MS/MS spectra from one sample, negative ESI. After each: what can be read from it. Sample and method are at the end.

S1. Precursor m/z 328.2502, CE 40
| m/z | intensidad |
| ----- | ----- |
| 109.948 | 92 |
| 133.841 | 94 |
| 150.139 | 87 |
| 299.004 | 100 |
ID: Tentative composition C18H34NO4-. This ion alone may not settle the call. Much of the strong signal is not assigned to this ion. tR 11.6 min.

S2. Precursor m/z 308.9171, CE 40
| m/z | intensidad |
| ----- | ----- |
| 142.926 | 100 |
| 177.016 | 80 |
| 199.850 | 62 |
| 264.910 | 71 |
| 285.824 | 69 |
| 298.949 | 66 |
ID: Reads as inorganic or metal-containing ion. (p = 0.65) The spectrum may be mixed. tR 11.7 min.

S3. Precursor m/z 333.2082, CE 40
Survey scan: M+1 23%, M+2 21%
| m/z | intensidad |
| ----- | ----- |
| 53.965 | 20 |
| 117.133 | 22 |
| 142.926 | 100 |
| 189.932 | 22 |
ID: Ion formula C20H29O4-; adduct and structure open. Much of the strong signal is not assigned to this ion. tR 11.8 min.

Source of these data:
Organism: Mus musculus
Acquired on: Thermo Q Exactive HF hybrid Orbitrap
Sample: genotype: Shank3b knockout; material: anterior cingulate cortex; chromatography: Reversed phase; Thermo Hypersil GOLD aQ (100 x 2.1mm,1.9um); treatment: KO
Project: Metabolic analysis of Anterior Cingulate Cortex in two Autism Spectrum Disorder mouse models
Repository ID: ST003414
